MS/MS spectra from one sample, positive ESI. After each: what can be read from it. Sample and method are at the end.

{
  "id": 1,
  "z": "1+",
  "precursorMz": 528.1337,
  "peaks": [[85.029,2,"C4H5O2+"],[140.070,3,"C7H10NO2+"],[186.019,4],[229.099,1],[259.082,1,"C11H15O7+"],[280.016,1],[296.161,3],[311.165,5],[341.174,3],[347.095,18],[348.107,1],[365.112,6,"C17H19NO8+•"],[453.977,1],[528.132,100,"C20H27NNaO14+ (precursor)"]]
}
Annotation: Tentatively DIBOA + O-Hex-Hex, O=C1C(OC2OC(CO)C(OC3OC(CO)C(O)C(O)C3O)C(O)C2O)Oc2ccccc2N1O or a related isomer (C20H27NO14, [M+Na]+). Another ion of the same compound would help confirm this. Confidence 0.69. RT = 0.9 min

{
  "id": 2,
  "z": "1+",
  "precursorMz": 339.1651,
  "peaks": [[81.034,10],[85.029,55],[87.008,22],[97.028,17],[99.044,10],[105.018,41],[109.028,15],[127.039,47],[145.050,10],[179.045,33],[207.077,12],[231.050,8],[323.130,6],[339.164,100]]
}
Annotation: By mass alone: 105.018 C3H5O4+, 87.008 C3H3O3+, 85.029 C4H5O2+. Tentative formulas, best first: C15H23N4O5+ 0.08. RT = 0.8 min

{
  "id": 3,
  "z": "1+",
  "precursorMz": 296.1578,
  "peaks": [[81.070,5,"C6H9+"],[83.086,5,"C6H11+"],[93.070,2,"C7H9+"],[95.086,5,"C7H11+"],[97.101,4,"C7H13+ loss of C5H10N3NaO4"],[109.101,3,"C8H13+ loss of C4H10N3NaO4"],[121.101,3,"C9H13+ loss of C3H10N3NaO4"],[134.060,30,"C8H8NO+ loss of C4H15N2NaO3"],[135.064,3],[135.117,3,"C10H15+ loss of C2H8N3NaO4"],[149.133,3,"C11H17+ loss of CH6N3NaO4"],[245.227,3],[247.243,2],[296.158,100,"C12H23N3NaO4+ (precursor)"]]
}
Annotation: C12H23N3NaO4+; most likely C12H23N3O4 as [M+Na]+. No structure assigned. Another ion of the same compound would help confirm this. Confidence 0.86. RT = 0.9 min

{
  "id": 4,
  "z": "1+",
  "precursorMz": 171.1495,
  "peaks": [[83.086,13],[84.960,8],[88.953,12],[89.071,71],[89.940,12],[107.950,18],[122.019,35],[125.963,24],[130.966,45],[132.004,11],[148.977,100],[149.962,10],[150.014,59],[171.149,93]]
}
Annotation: Ion formula probably C9H19N2O+. This scan alone may not settle the call. Some main peaks are unassigned, so the spectrum may be mixed. RT = 0.8 min

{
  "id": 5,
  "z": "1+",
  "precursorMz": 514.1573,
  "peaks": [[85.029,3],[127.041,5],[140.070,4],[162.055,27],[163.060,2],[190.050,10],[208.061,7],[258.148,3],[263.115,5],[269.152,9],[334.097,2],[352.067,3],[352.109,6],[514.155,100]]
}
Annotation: Neutral losses: C12H20O10 to 190.050. By mass alone: 85.029 C4H5O2+. RT = 1.0 min

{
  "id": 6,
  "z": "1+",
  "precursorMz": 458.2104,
  "peaks": [[140.070,9,"C7H10NO2+"],[183.074,13,"C6H12N2NaO3+"],[209.053,10,"C7H10N2NaO4+"],[237.085,29,"C9H14N2NaO4+"],[238.092,3,"C8H16NO7+"],[279.136,4],[296.157,38,"C12H23N3NaO4+ loss of C6H10O5"],[297.160,7],[308.158,7,"C13H23N3NaO4+ loss of C5H10O5"],[338.168,44,"C14H25N3NaO5+ loss of C4H8O4"],[338.202,6],[339.173,8],[422.191,6],[458.210,100,"C18H33N3NaO9+ (precursor)"]]
}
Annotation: Ion formula probably C18H33N3NaO9+. Confidence 0.63. RT = 1.0 min

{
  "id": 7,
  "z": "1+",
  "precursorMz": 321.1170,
  "peaks": [[81.034,52,"C5H5O+"],[85.029,45,"C4H5O2+"],[87.008,18,"C3H3O3+"],[97.029,46,"C5H5O2+"],[98.060,54],[99.044,37,"C5H7O2+"],[101.060,71,"C5H9O2+"],[109.029,55,"C6H5O2+"],[127.039,100,"C6H7O3+ loss of C7H14O6"],[142.032,16],[144.066,35],[170.027,10],[199.096,10,"C10H15O4+ loss of C3H6O5"],[231.050,19,"C9H11O7+ loss of C4H10O2"]]
}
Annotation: C13H21O9+; most likely C13H20O9 as [M+H]+. No structure assigned. Confidence 0.78. RT = 0.9 min

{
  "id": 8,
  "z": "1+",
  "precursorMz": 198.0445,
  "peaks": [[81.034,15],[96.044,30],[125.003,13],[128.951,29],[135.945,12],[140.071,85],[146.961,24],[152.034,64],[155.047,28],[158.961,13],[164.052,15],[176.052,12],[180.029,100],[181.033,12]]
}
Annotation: Likely calcium adduct ion: CaC7H12NO3+. Confidence 0.51. RT = 0.9 min

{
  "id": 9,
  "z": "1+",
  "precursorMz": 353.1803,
  "peaks": [[81.034,5,"C5H5O+"],[85.029,27,"C4H5O2+"],[87.008,8,"C3H3O3+"],[97.029,19,"C5H5O2+"],[99.044,5,"C5H7O2+"],[105.018,23,"C3H5O4+"],[109.028,11,"C6H5O2+"],[127.039,31,"C6H7O3+"],[145.050,15],[146.061,8,"C9H8NO+"],[159.029,7],[162.057,4],[231.050,6],[353.180,100,"C14H26N4NaO5+ (precursor)"]]
}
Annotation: C14H26N4NaO5+; most likely C14H26N4O5 as [M+Na]+. No structure assigned. Another ion of the same compound would help confirm this. Confidence 0.78. RT = 0.8 min

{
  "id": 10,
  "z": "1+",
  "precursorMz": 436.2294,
  "peaks": [[85.029,61,"C4H5O2+"],[86.097,28,"C5H12N+"],[127.039,30,"C6H7O3+"],[144.066,50,"C6H10NO3+"],[145.050,49,"C6H9O4+"],[161.092,27,"C6H13N2O3+"],[164.107,38,"C10H14NO+"],[196.133,30,"C11H18NO2+"],[215.103,27,"C9H15N2O4+"],[230.139,30,"C11H20NO4+"],[239.103,31,"C11H15N2O4+ loss of C7H19NO5"],[352.187,100,"C17H26N3O5+ loss of CH8O4"],[382.197,64,"C18H28N3O6+ loss of 3 H2O"],[400.206,28,"C18H30N3O7+ loss of 2 H2O"]]
}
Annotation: C18H34N3O9+; most likely C18H33N3O9 as [M+H]+. No structure assigned. This scan alone may not settle the call. Confidence 0.72. RT = 1.0 min

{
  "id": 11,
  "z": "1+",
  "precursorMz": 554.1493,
  "peaks": [[140.068,21,"C5H11NNaO2+"],[170.218,2],[188.071,15,"C11H10NO2+"],[230.047,11],[307.169,2],[347.095,16,"C12H20NaO10+"],[353.185,3],[392.095,42,"C16H19NNaO9+ loss of C6H10O5"],[393.097,14],[435.156,8],[436.223,10],[484.820,2],[538.261,3],[554.148,100,"C22H29NNaO14+ (precursor)"]]
}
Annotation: Ion formula probably C22H29NNaO14+. Confidence 0.51. RT = 1.0 min

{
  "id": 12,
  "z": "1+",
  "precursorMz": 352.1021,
  "peaks": [[81.034,5,"C5H5O+"],[85.029,18,"C4H5O2+"],[97.030,6,"C5H5O2+"],[109.028,9,"C6H5O2+"],[127.039,14,"C6H7O3+"],[146.060,30,"C9H8NO+"],[162.055,50,"C9H8NO2+ loss of C7H10O6"],[163.061,6],[174.055,7,"C10H8NO2+ loss of C6H10O6"],[185.042,14],[190.050,15,"C10H8NO3+ loss of C6H10O5"],[208.064,6],[220.118,7],[352.101,100,"C16H18NO8+ (precursor)"]]
}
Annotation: Ion formula probably C16H18NO8+. Confidence 0.51. RT = 1.0 min

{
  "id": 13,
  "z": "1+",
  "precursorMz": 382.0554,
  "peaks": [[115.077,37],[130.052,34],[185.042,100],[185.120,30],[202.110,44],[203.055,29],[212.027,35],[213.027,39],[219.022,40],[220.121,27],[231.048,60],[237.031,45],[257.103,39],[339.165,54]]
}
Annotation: No annotation. RT = 0.9 min

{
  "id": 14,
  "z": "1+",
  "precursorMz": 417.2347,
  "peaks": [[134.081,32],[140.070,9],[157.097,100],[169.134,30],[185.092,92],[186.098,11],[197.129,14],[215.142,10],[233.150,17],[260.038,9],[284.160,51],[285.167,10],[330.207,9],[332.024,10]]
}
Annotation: By mass alone: 134.081 C5H12NO3+. RT = 1.0 min

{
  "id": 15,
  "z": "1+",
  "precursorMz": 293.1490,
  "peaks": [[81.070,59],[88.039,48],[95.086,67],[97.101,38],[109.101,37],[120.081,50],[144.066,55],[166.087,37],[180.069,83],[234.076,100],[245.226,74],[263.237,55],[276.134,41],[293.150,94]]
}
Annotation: Neutral losses: C3H9N to 234.076. By mass alone: 144.066 C6H10NO3+, 120.081 C8H10N+, 109.101 C8H13+, 97.101 C7H13+, 95.086 C7H11+, 88.039 C3H6NO2+, 81.070 C6H9+. Often a marker: 120.081 (phenylalanine immonium); isomers are possible. RT = 1.0 min

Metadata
Sample origin: Zea mays with Bacillus subtilis
Instrument: Q-Exactive
Preparation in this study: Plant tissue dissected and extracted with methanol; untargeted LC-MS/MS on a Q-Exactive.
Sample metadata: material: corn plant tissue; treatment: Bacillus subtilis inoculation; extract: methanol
Data set: Corn-Bacillus Interaction V
Keywords: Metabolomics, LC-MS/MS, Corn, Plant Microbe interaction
